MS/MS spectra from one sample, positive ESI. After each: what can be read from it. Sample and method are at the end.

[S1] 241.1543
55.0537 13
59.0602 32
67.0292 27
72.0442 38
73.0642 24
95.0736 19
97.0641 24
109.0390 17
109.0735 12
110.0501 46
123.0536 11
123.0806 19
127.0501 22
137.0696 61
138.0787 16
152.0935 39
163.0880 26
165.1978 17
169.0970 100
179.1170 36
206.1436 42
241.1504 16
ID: Tentative composition C12H21N2O3+. Estimated probability 0.65. Observed at 856 s.
Ranked candidates for C12H20N2O3 [M+H]+: Neohydroxyaspergillic Acid, CC(C)Cc1ncc(C(O)C(C)C)n(O)c1=O: 13%; CCC(C)(O)c1cnc(CC(C)C)c(=O)n1O: 13%; CCC(C)(O)c1cnc(CC(C)CO)c(=O)[nH]1 (in silico): 4%; not listed: 70%

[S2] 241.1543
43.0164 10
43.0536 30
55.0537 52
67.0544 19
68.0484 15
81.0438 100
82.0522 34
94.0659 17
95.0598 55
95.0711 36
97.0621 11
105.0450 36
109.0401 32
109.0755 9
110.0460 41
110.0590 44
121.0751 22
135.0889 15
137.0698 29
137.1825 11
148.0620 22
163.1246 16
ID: C12H21N2O3+; most likely C12H20N2O3 as [M+H]+. No structure assigned. Estimated probability 0.80. Observed at 856 s.
Ranked candidates for C12H20N2O3 [M+H]+: Neohydroxyaspergillic Acid, CC(C)Cc1ncc(C(O)C(C)C)n(O)c1=O: 22%; CC(C)Cc1ncc(CC(C)(O)CO)[nH]c1=O (in silico): 3%; CCC(O)(CO)c1cnc(CC(C)C)c(=O)[nH]1 (in silico): 3%; not listed: 72%

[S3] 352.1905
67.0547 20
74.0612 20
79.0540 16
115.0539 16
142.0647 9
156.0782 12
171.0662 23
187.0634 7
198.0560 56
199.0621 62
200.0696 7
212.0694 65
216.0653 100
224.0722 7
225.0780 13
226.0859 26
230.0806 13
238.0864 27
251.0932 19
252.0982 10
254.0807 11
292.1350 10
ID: Tentative composition C22H26NO3+. Estimated probability 0.81. Observed at 857 s.

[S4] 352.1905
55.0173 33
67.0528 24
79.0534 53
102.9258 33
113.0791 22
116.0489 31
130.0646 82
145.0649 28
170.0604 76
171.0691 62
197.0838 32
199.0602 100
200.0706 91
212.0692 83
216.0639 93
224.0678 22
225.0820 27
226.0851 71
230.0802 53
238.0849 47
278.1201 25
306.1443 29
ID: Tentative composition C22H26NO3+. Estimated probability 0.81. Observed at 859 s.

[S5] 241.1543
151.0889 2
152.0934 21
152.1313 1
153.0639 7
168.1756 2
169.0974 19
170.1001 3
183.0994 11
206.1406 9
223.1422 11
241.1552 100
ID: C12H21N2O3+; most likely C12H20N2O3 as [M+H]+. No structure assigned. Class: Diazines. A better scan would help confirm this. Estimated probability 0.91. Observed at 860 s.
Ranked candidates for C12H20N2O3 [M+H]+: Neohydroxyaspergillic Acid, CC(C)Cc1ncc(C(O)C(C)C)n(O)c1=O: 17%; CCC(C)(O)c1cnc(CC(C)C)c(=O)n1O: 15%; not listed: 68%

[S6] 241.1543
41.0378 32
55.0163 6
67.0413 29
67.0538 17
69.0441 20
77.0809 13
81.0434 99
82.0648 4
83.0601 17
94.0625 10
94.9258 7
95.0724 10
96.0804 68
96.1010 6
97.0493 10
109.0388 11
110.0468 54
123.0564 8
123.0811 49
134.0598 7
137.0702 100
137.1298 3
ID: C12H21N2O3+; most likely C12H20N2O3 as [M+H]+. No structure assigned. Estimated probability 0.80. Observed at 860 s.
Ranked candidates for C12H20N2O3 [M+H]+: Neohydroxyaspergillic Acid, CC(C)Cc1ncc(C(O)C(C)C)n(O)c1=O: 35%; C=C(C)C1CN(CC(=O)C(C)C)C(=O)N1OC: 7%; CCC(O)(CO)c1cnc(CC(C)C)c(=O)[nH]1 (in silico): 3%; not listed: 55%

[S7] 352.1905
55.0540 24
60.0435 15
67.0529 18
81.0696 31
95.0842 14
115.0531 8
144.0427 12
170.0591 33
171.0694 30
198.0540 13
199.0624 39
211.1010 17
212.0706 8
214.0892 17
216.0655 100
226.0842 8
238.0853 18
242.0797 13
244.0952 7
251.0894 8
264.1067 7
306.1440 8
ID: Tentative composition C22H26NO3+. Estimated probability 0.82. Observed at 863 s.

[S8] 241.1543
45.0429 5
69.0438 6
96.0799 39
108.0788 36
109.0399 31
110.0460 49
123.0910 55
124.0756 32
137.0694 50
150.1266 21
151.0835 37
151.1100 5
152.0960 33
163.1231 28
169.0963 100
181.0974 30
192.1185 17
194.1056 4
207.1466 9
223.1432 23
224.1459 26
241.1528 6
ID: Precursor loses H2O to 223.1432. C12H21N2O3+; most likely C12H20N2O3 as [M+H]+. No structure assigned. Estimated probability 0.82. Observed at 863 s.
Ranked candidates for C12H20N2O3 [M+H]+: Neohydroxyaspergillic Acid, CC(C)Cc1ncc(C(O)C(C)C)n(O)c1=O: 22%; CCC(C)(O)c1cnc(CC(C)C)c(=O)n1O: 9%; not listed: 69%

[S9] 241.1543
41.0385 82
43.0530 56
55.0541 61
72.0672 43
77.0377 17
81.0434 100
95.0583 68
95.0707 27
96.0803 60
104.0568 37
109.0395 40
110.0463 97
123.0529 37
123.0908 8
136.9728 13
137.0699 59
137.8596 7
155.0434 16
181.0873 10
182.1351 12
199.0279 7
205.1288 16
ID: Tentative composition C12H21N2O3+. Observed at 864 s.

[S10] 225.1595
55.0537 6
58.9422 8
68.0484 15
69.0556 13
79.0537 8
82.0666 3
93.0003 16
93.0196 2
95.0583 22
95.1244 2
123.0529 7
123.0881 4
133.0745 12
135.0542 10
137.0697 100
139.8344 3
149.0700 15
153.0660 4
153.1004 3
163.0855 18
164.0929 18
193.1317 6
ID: Tentative composition C12H21N2O2+. Observed at 864 s.

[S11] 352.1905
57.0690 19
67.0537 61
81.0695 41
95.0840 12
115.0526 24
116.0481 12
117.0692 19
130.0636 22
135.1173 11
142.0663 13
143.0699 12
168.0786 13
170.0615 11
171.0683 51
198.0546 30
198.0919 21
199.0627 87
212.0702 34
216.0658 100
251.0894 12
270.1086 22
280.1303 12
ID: Tentative composition C22H26NO3+. Estimated probability 0.81. Observed at 865 s.

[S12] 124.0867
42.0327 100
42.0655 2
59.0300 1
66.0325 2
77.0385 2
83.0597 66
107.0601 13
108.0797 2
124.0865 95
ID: Precursor loses NH3 to 107.0601. Ion formula C6H10N3+; adduct and structure open. A better scan would help confirm this. Observed at 865 s.

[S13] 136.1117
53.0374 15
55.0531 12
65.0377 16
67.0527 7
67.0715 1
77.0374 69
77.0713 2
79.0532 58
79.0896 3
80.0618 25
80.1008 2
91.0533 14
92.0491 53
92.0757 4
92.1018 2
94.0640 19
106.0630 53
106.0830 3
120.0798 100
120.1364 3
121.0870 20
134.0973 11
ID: Precursor loses C3H6 to 94.0640, C2H7N to 91.0533, C3H9N to 77.0374. Ion formula C9H14N+; adduct and structure open. A better scan would help confirm this. Estimated probability 0.98. Observed at 866 s.

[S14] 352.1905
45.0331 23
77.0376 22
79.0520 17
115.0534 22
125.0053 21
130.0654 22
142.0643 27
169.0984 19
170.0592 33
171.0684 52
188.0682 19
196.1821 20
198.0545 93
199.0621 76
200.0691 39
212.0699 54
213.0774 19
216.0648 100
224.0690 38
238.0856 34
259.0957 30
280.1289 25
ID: Tentative composition C22H26NO3+. Estimated probability 0.81. Observed at 867 s.

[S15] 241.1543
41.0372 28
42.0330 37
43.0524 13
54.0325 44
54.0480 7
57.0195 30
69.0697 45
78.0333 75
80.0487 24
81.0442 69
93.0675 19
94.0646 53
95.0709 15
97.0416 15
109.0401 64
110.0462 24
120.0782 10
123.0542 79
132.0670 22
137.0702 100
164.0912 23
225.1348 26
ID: C12H21N2O3+; most likely C12H20N2O3 as [M+H]+. No structure assigned. Estimated probability 0.84. Observed at 867 s.
Ranked candidates for C12H20N2O3 [M+H]+: CC(C)Cc1ncc(C(O)C(C)C)[n+]([O-])c1O: 8%; Pirbuterol, CC(C)(C)NCC(O)c1ccc(O)c(CO)n1: 6%; Neohydroxyaspergillic Acid, CC(C)Cc1ncc(C(O)C(C)C)n(O)c1=O: 6%; not listed: 80%

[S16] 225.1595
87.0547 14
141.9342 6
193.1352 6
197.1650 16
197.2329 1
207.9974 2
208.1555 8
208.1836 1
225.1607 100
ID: Precursor loses CO to 197.1650. Tentative composition C12H21N2O2+. Class: Carboxylic acids and derivatives. Estimated probability 0.85. Observed at 867 s.

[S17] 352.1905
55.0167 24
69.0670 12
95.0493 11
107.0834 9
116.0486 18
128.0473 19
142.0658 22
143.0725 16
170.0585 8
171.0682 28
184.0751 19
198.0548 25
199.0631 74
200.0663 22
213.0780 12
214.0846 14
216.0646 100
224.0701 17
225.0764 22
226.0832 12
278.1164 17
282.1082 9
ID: Tentative composition C22H26NO3+. Estimated probability 0.81. Observed at 870 s.

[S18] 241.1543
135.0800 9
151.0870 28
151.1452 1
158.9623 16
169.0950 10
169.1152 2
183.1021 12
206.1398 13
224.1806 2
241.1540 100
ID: C12H21N2O3+; most likely C12H20N2O3 as [M+H]+. No structure assigned. Estimated probability 0.71. Observed at 872 s.
Ranked candidates for C12H20N2O3 [M+H]+: Neohydroxyaspergillic Acid, CC(C)Cc1ncc(C(O)C(C)C)n(O)c1=O: 16%; COCC(C)OC(=O)c1cc(CC(C)C)[nH]n1: 8%; not listed: 76%

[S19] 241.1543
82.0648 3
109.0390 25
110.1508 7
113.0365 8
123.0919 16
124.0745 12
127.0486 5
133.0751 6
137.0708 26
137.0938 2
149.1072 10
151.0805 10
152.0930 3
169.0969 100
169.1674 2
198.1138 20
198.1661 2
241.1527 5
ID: Tentative composition C12H21N2O3+. Estimated probability 0.89. Observed at 872 s.
Ranked candidates for C12H20N2O3 [M+H]+: Neohydroxyaspergillic Acid, CC(C)Cc1ncc(C(O)C(C)C)n(O)c1=O: 13%; CCC(C)(O)c1cnc(CC(C)C)c(=O)n1O: 11%; COCC(C)OC(=O)c1cc(CC(C)C)[nH]n1: 3%; not listed: 73%

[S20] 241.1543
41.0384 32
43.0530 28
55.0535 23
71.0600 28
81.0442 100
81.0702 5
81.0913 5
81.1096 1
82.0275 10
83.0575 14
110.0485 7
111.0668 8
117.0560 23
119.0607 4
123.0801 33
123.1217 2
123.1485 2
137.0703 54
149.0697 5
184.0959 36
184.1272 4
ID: C12H21N2O3+; most likely C12H20N2O3 as [M+H]+. No structure assigned. Estimated probability 0.76. Observed at 872 s.

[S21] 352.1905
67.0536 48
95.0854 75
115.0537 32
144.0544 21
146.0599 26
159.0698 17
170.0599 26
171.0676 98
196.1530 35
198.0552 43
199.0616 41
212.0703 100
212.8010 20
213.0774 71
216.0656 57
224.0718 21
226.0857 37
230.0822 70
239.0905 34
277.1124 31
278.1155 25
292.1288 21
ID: Ion formula C22H26NO3+; adduct and structure open. A better scan would help confirm this. Estimated probability 0.95. Observed at 875 s.

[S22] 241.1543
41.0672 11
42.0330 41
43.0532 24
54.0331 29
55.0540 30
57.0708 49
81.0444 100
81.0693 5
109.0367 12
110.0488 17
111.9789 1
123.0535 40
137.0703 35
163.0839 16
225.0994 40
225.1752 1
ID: C12H21N2O3+; most likely C12H20N2O3 as [M+H]+. No structure assigned. Estimated probability 0.75. Observed at 875 s.

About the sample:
Species: Aspergillus section Flavi
Mass spectrometer: Agilent Quadrupole Time-of-Flight LC/MS
Preparation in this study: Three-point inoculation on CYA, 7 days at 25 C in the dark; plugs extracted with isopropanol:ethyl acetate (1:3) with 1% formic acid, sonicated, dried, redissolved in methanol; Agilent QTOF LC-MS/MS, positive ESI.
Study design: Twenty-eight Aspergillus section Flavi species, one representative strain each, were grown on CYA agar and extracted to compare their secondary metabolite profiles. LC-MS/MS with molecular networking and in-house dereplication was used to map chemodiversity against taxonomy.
Sample: time: 7 days; medium: Czapek yeast agar (CYA); extract: isopropanol:ethyl acetate (1:3) with 1% formic acid; material: agar culture plugs
Study: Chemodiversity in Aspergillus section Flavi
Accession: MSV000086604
